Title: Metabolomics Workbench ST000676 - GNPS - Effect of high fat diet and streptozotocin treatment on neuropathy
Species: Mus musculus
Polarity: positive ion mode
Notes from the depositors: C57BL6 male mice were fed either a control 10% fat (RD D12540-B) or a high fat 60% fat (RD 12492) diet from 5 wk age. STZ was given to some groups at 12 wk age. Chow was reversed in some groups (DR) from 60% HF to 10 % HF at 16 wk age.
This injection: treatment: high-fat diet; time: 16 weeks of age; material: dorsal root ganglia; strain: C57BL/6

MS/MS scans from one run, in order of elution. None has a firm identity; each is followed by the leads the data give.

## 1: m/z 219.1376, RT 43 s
77.0397, 4
91.0557, 4
98.9757, 17
107.0492, 19 [C7H7O+]
121.0302, 10
121.0650, 11 [C8H9O+ (C6H10O lost)]
131.0499, 4 [C9H7O+ (C5H12O lost)]
131.0887, 8
133.0663, 3
133.1034, 4
135.0812, 25 [C9H11O+ (C5H8O lost)]
136.9405, 5
144.0572, 3 [C10H8O+•]
145.0651, 9 [C10H9O+ (C4H10O lost)]
145.1039, 5
147.0808, 12 [C10H11O+ (C4H8O lost)]
149.0596, 18 [C9H9O2+ (C5H10 lost)]
149.0949, 17 [C10H13O+ (C4H6O lost)]
158.0756, 4
158.9958, 5
159.0320, 6
163.0735, 5
173.0944, 17
175.1109, 7 [C12H15O+ (C2H4O lost)]
191.1083, 4
201.1272, 19 [C14H17O+ (H2O lost)]
203.1391, 3
219.1393, 100 [C14H19O2+ (precursor)]
Interpretation: Likely formula C14H18O2 ([M+H]+, ion C14H19O2+). Confidence 0.88.

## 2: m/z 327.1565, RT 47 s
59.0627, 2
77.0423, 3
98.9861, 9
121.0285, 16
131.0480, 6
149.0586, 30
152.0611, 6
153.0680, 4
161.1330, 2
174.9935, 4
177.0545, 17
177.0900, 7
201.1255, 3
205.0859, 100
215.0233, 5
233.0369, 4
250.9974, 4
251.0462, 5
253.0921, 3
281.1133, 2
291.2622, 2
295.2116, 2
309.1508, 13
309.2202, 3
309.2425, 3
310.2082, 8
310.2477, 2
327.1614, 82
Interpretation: Tentative formulas, best first: C13H28O7P+ (score 0.40, explains 59%).

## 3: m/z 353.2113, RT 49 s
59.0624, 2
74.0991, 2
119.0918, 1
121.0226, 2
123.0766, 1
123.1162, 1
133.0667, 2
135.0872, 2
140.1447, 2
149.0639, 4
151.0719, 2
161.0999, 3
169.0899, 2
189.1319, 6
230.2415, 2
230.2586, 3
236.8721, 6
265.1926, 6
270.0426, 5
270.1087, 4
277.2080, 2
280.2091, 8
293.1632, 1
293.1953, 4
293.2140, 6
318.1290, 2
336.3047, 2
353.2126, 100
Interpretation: Ion formula probably C23H29O3+. This scan alone may not settle the call.

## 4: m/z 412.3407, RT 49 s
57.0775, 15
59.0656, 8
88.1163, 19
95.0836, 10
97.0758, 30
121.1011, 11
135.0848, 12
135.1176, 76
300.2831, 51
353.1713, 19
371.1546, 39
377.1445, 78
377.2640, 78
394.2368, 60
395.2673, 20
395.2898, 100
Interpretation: Low-mass fragments fit 135.1176 C10H15+, 121.1011 C9H13+, 97.0758 C5H9N2+.

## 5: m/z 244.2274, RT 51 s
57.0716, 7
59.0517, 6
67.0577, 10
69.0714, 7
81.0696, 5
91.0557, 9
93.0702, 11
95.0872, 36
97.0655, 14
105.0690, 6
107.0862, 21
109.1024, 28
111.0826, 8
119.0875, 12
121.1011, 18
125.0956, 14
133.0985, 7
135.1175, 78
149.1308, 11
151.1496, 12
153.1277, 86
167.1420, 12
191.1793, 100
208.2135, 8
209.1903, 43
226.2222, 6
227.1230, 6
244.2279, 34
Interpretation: Ion formula probably C14H30NO2+. This scan alone may not settle the call.

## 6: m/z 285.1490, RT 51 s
77.0426, 3
88.1122, 3
107.0502, 14 [C7H7O+]
121.0298, 6
121.1033, 2
129.0723, 2
135.0446, 16 [C8H7O2+]
135.0804, 8 [C9H11O+]
149.0593, 9 [C9H9O2+]
153.0719, 2
155.0875, 1
163.0750, 37 [C10H11O2+]
165.0737, 6
171.0871, 2
179.1471, 2
183.0810, 3 [C13H11O+]
201.1217, 3
203.1445, 1
211.0659, 1
226.2262, 1
239.1030, 4
249.2151, 6
267.1404, 3
267.1591, 2
267.2049, 2
267.2399, 2
267.2606, 2
285.1501, 100 [C18H21O3+ (precursor)]
Interpretation: Likely formula C18H20O3 ([M+H]+, ion C18H21O3+). This scan alone may not settle the call. Confidence 0.71.

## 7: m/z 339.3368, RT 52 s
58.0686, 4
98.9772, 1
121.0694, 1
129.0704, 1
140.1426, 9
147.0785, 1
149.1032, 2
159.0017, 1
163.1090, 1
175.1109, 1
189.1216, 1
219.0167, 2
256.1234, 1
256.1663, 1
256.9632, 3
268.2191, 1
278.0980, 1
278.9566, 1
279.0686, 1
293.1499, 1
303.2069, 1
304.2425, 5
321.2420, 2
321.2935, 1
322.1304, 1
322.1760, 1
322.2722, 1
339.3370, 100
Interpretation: Low-mass fragments fit 140.1426 C9H18N+, 129.0704 C10H9+.

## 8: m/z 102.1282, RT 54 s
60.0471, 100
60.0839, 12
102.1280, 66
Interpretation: Ion formula probably C6H16N+.

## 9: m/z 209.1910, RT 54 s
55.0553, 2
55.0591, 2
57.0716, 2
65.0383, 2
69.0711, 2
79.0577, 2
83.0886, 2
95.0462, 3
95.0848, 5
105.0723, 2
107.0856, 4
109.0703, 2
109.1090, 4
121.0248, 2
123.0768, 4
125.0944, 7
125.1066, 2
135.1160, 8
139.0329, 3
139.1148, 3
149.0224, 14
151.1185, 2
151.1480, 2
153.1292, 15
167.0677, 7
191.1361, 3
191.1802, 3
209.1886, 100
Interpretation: The ion is C14H25O+. This scan alone may not settle the call.

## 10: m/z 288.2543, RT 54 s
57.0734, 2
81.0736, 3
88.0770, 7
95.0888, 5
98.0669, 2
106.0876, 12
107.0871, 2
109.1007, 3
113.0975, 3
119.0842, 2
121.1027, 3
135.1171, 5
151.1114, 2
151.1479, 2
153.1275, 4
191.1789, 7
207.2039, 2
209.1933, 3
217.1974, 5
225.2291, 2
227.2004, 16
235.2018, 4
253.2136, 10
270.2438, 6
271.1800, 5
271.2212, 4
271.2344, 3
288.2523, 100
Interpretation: The ion is C16H34NO3+. This scan alone may not settle the call.

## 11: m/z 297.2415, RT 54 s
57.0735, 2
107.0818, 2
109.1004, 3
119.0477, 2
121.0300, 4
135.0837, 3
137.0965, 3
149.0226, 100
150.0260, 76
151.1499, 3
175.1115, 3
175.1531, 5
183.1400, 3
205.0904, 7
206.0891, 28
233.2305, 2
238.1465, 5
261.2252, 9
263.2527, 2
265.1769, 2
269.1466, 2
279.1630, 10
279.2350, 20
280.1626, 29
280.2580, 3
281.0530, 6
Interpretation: Ion formula probably C18H33O3+. This ion alone may not settle the call.

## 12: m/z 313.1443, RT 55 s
59.0619, 2
65.0426, 3
91.0550, 61 [C7H7+]
121.0273, 9 [C7H5O2+]
134.0620, 2
149.0230, 100 [C8H5O3+]
149.0578, 9
205.0866, 27 [C12H13O3+]
226.2133, 5
229.1491, 4
239.0703, 5 [C15H11O3+ (C4H10O lost)]
255.1347, 3
278.2505, 7
281.2110, 3
295.1824, 3
295.2187, 5
295.2743, 4
296.2332, 2
313.1440, 55 [C19H21O4+ (precursor)]
Interpretation: Tentatively Benzyl butyl phthalate, CCCCOC(=O)c1ccccc1C(=O)OCc1ccccc1 or a related isomer (C19H20O4, [M+H]+). Class: Benzene and substituted derivatives. Confidence 0.70.
Ranked candidates for C19H20O4 [M+H]+: Benzyl butyl phthalate, CCCCOC(=O)c1ccccc1C(=O)OCc1ccccc1: 0.70 | other: 0.30

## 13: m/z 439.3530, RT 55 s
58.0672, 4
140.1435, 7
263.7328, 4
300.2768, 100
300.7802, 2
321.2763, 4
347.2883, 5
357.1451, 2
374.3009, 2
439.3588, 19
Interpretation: Tentative formulas, best first: C25H47N2O4+ (score 0.48, explains 56%). Low-mass fragments fit 140.1435 C9H18N+.

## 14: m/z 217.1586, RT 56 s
67.0569, 2
69.0726, 5
91.0531, 1
93.0734, 1
95.0859, 15 [C7H11+]
98.9754, 2
105.0692, 1
107.0487, 14 [C7H7O+]
107.0872, 1
119.0481, 1
121.0676, 2
133.0646, 7 [C9H9O+ (C6H12 lost)]
134.0697, 1
135.0788, 19
147.0803, 3 [C10H11O+ (C5H10 lost)]
149.0965, 4 [C10H13O+ (C5H8 lost)]
158.0127, 3
161.0951, 5 [C11H13O+ (C4H8 lost)]
173.0961, 1
175.1111, 5 [C12H15O+ (C3H6 lost)]
217.1587, 100 [C15H21O+ (precursor)]
Interpretation: The ion is C15H21O+. Possibly formed in the source. Confidence 1.00.

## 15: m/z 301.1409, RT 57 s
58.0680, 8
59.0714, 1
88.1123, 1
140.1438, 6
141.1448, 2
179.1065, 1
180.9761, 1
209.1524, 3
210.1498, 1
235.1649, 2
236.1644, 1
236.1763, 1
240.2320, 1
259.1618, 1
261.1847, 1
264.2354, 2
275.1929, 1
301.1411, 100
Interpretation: Low-mass fragments fit 140.1438 C9H18N+, 88.1123 C5H14N+.

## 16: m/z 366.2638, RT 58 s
88.1131, 100 [C5H14N+]
279.0963, 5
348.2974, 3
366.2636, 38 [C21H36NO4+ (precursor)]
Interpretation: Ion formula probably C21H36NO4+. Confidence 0.54.
Ranked candidates for C21H32O4 [M+NH4]+: CC(=O)C1(O)CCC2C3CCC4CC(O)CCC4(C)C3C(=O)CC21C: 0.11 | other: 0.89

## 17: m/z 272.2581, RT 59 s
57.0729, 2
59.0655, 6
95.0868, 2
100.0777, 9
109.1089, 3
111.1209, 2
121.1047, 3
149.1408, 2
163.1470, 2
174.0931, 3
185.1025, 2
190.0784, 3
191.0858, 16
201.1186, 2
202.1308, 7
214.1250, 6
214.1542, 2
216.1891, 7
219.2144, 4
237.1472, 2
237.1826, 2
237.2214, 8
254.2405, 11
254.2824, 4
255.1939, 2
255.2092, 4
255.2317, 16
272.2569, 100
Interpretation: The ion is C16H34NO2+.

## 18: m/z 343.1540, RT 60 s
59.0639, 4
105.0343, 21 [C7H5O+]
163.0746, 100 [C10H11O2+]
186.1332, 2
199.0754, 2
201.1326, 9
242.1124, 5
243.0863, 2
248.2386, 2
268.2426, 2
270.2243, 3
301.1357, 8
301.1537, 4
302.1440, 29
307.2613, 3
308.2632, 14
308.2849, 3
326.1724, 26
326.2841, 7
Interpretation: [M+H]+ of C20H22O5; probably Di(propylene glycol) dibenzoate, CC(COCC(C)OC(=O)c1ccccc1)OC(=O)c1ccccc1 or a near isomer. This scan alone may not settle the call. Confidence 0.71.
Ranked candidates for C20H22O5 [M+H]+: Di(propylene glycol) dibenzoate, CC(COCC(C)OC(=O)c1ccccc1)OC(=O)c1ccccc1: 0.43 | 3-(3-benzoyloxypropoxy)propyl benzoate, O=C(OCCCOCCCOC(=O)c1ccccc1)c1ccccc1: 0.04 | 2-(2-benzoyloxypropoxy)propyl benzoate, CC(COC(=O)c1ccccc1)OCC(C)OC(=O)c1ccccc1: 0.03 | other: 0.50

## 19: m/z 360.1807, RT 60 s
105.0337, 16 [C7H5O+]
163.0755, 100 [C10H11O2+]
343.1545, 24 [C20H23O5+ (NH3 lost)]
360.1819, 9 [C20H26NO5+ (precursor)]
Interpretation: Tentatively Di(propylene glycol) dibenzoate, CC(COCC(C)OC(=O)c1ccccc1)OC(=O)c1ccccc1 or a related isomer (C20H22O5, [M+NH4]+). Confidence 0.58.
Ranked candidates for C20H22O5 [M+NH4]+: Di(propylene glycol) dibenzoate, CC(COCC(C)OC(=O)c1ccccc1)OC(=O)c1ccccc1: 0.40 | 3-(3-benzoyloxypropoxy)propyl benzoate, O=C(OCCCOCCCOC(=O)c1ccccc1)c1ccccc1: 0.08 | 2-(2-benzoyloxypropoxy)propyl benzoate, CC(COC(=O)c1ccccc1)OCC(C)OC(=O)c1ccccc1: 0.04 | 2-(1-benzoyloxypropan-2-yloxy)propyl benzoate, CC(COC(=O)c1ccccc1)OC(C)COC(=O)c1ccccc1: 0.03 | other: 0.45
